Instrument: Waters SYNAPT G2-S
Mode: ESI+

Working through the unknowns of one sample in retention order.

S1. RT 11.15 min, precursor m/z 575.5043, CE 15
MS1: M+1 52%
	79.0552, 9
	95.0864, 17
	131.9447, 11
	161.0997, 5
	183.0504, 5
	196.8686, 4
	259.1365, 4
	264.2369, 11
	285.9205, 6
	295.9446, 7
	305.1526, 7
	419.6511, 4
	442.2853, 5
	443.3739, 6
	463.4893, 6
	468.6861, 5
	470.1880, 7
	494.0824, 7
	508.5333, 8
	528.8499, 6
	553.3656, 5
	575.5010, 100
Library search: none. No formula scored well.

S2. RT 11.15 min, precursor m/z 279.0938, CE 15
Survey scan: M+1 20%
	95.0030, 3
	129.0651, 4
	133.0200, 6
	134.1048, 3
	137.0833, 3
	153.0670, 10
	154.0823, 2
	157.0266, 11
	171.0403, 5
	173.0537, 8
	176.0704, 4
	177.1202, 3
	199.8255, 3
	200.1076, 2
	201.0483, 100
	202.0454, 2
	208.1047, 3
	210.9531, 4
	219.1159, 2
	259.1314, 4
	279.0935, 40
[M+H]+ of C18H15OP; best candidate, uncertain: Triphenylphosphine oxide, O=P(c1ccccc1)(c1ccccc1)c1ccccc1.

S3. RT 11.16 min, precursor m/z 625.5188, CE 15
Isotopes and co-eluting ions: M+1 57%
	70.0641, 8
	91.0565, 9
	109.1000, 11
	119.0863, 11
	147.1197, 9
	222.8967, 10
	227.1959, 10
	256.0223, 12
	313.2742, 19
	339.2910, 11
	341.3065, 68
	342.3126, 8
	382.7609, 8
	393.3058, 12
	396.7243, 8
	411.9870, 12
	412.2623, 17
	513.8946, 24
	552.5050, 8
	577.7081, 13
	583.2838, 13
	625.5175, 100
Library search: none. No formula scored well.

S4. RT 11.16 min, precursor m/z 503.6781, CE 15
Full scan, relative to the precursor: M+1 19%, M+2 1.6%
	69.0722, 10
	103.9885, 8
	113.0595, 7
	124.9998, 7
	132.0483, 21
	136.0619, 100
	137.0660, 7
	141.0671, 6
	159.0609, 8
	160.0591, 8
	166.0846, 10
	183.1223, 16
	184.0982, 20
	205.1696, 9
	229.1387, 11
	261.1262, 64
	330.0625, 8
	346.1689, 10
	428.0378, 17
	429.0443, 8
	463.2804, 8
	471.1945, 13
Likely multiply charged ion. Another ion of the same compound would help confirm this. Confidence 0.90.

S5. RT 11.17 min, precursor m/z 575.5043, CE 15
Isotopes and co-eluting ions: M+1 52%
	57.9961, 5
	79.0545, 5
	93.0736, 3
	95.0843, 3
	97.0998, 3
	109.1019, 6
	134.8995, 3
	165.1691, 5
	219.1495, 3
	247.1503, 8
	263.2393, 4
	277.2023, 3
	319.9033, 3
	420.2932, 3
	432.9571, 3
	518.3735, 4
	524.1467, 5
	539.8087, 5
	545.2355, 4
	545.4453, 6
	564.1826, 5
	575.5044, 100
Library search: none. No formula scored well.

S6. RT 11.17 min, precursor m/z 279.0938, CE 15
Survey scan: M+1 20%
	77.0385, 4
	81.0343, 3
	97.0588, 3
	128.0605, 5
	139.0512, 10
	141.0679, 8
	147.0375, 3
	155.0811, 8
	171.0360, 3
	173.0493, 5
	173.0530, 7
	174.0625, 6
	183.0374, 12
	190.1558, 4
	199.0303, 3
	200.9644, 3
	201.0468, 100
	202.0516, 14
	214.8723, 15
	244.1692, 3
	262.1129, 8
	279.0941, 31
[M+H]+ of C18H15OP; best candidate, uncertain: Triphenylphosphine oxide, O=P(c1ccccc1)(c1ccccc1)c1ccccc1. A better scan would help confirm this. Confidence 0.58.
Fragment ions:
279.0941 C18H16OP+ (precursor)
201.0468 C12H10OP+
Candidates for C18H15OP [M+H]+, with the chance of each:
Triphenylphosphine oxide, O=P(c1ccccc1)(c1ccccc1)c1ccccc1 (0.58)
other (0.42)

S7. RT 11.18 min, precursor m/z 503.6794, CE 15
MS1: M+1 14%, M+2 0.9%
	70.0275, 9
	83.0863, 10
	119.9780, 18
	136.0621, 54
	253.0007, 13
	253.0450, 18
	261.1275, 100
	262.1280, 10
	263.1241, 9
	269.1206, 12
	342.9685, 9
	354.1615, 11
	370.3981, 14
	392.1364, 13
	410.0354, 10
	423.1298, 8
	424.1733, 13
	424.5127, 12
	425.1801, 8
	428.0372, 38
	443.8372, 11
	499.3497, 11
Likely multiply charged ion. Another ion of the same compound would help confirm this. Confidence 0.90.

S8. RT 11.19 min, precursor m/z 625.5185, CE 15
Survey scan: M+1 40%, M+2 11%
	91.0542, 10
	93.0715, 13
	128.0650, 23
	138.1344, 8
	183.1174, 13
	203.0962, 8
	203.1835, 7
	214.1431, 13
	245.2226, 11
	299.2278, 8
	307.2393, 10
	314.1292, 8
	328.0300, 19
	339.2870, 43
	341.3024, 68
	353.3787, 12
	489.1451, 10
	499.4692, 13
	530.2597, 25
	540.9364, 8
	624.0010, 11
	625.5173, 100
Best ion formula, uncertain: C41H69O4+. This spectrum alone may not be enough to confirm it. Confidence 0.77.
Fragment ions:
625.5173 C41H69O4+ (precursor)
499.4692 C31H63O4+
353.3787 C24H49O+
341.3024 C21H41O3+
339.2870 C21H39O3+
307.2393 C23H31+
245.2226 C18H29+
183.1174 C14H15+
91.0542 C7H7+

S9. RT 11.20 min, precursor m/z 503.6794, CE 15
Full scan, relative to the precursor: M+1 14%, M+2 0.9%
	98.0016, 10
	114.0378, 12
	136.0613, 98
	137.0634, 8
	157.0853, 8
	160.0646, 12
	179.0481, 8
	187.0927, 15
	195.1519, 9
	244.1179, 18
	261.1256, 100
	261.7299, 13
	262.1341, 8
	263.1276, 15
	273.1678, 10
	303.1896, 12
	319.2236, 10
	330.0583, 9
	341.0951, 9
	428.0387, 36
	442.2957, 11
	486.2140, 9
Likely multiply charged ion. Another ion of the same compound would help confirm this. Confidence 0.90.

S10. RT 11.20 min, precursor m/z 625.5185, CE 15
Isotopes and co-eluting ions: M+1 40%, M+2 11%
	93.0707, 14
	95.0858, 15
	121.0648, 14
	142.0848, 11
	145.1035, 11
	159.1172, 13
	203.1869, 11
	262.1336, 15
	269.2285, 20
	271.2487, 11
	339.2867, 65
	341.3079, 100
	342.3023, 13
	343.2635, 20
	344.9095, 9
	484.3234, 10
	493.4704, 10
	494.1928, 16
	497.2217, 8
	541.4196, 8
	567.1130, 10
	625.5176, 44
Best ion formula, uncertain: C41H69O4+. This spectrum alone may not be enough to confirm it.

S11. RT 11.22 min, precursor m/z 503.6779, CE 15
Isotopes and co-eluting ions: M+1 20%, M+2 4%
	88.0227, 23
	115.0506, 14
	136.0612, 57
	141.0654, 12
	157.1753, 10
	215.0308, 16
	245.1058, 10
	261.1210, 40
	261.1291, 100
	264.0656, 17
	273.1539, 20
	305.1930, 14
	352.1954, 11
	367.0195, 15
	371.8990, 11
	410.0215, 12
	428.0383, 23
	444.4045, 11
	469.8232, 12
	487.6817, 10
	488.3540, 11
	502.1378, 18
Likely multiply charged ion. Another ion of the same compound would help confirm this. Confidence 0.90.

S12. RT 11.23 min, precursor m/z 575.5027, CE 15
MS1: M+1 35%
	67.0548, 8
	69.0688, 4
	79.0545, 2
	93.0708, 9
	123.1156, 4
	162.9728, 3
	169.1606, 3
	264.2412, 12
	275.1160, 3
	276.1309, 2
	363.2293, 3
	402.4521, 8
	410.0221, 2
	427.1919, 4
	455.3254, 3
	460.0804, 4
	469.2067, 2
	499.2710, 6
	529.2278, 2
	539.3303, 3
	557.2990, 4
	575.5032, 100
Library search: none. No formula scored well.

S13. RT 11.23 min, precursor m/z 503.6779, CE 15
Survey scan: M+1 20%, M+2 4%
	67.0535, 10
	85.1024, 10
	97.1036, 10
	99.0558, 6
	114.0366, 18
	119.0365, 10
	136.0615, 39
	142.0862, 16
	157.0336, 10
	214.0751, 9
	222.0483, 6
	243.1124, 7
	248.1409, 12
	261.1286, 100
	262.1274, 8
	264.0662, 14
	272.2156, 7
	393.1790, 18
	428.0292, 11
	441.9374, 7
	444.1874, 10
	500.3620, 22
Likely multiply charged ion. Another ion of the same compound would help confirm this. Confidence 0.90.

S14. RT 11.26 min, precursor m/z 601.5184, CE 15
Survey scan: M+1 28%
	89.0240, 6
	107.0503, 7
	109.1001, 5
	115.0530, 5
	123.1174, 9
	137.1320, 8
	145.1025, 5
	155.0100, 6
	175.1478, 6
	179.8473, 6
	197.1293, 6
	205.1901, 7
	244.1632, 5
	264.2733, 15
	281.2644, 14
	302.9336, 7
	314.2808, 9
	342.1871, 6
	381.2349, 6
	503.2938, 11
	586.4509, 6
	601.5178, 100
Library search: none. No formula scored well.

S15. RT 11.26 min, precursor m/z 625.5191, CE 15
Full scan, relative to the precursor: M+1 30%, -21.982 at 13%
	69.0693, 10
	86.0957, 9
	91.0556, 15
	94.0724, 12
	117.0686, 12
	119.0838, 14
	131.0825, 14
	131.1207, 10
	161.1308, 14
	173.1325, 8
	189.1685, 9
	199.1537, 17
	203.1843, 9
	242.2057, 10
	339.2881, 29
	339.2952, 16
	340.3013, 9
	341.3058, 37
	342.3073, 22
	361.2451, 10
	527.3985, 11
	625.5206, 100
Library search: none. No formula scored well.

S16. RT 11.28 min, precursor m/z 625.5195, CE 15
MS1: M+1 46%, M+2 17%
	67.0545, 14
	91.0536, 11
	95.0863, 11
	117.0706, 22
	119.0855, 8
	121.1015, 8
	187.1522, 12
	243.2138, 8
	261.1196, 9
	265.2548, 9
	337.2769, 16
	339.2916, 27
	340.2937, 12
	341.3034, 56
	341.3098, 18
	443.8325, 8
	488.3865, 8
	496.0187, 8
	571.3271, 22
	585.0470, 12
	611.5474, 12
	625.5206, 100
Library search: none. No formula scored well.

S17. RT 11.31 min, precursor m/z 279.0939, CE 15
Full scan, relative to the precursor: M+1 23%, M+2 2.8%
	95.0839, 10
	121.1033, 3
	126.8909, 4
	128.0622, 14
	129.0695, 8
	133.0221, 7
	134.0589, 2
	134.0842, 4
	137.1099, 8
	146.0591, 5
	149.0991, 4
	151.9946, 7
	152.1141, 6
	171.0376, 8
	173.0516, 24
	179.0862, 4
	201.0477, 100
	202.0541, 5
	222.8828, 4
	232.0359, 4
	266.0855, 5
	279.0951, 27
[M+H]+ of C18H15OP; best candidate, uncertain: Triphenylphosphine oxide, O=P(c1ccccc1)(c1ccccc1)c1ccccc1. Likely class: Benzene and substituted derivatives. Confidence 0.66.
Fragment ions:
279.0951 C18H16OP+ (precursor)
201.0477 C12H10OP+
Candidates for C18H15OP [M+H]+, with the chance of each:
Triphenylphosphine oxide, O=P(c1ccccc1)(c1ccccc1)c1ccccc1 (0.66)
other (0.34)

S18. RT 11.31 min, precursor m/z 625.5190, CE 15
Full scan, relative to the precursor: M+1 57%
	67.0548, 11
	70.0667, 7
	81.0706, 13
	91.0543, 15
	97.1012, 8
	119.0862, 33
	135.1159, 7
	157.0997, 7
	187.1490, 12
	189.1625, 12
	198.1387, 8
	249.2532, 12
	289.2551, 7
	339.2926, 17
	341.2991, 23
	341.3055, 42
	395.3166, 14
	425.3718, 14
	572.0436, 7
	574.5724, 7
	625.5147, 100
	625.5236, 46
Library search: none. No formula scored well.

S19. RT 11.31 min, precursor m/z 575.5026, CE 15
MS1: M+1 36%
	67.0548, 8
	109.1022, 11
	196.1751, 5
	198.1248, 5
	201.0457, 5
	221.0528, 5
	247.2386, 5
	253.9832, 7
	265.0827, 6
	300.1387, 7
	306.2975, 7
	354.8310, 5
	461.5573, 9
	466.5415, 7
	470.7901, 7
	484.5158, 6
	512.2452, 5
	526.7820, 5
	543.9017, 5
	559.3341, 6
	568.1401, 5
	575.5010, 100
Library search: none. No formula scored well.

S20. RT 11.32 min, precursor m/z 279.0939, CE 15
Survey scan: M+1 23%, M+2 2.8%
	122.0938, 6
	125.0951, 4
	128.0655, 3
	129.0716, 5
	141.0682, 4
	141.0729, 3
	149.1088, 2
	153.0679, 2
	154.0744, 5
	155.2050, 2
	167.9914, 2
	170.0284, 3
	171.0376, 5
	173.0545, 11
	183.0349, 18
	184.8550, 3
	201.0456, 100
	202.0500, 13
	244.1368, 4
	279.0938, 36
[M+H]+ of C18H15OP; best candidate, uncertain: Triphenylphosphine oxide, O=P(c1ccccc1)(c1ccccc1)c1ccccc1. Likely class: Benzene and substituted derivatives. A better scan would help confirm this. Confidence 0.58.
Fragment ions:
279.0938 C18H16OP+ (precursor)
201.0456 C12H10OP+
Candidates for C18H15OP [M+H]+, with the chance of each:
Triphenylphosphine oxide, O=P(c1ccccc1)(c1ccccc1)c1ccccc1 (0.58)
other (0.42)

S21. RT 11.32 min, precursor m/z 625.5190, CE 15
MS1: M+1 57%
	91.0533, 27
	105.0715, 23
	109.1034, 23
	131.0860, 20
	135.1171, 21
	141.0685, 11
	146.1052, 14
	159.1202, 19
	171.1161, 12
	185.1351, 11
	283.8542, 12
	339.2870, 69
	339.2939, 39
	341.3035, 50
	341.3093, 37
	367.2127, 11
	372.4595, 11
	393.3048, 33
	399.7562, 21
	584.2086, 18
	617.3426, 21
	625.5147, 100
Best ion formula, uncertain: C41H69O4+.

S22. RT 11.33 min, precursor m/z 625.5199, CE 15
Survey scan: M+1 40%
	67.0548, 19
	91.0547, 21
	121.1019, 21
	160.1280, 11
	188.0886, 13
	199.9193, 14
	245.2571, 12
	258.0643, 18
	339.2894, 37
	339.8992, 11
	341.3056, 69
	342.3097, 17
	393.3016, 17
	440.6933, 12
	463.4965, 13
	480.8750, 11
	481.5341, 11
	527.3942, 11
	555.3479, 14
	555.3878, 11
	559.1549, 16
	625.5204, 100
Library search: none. No formula scored well.
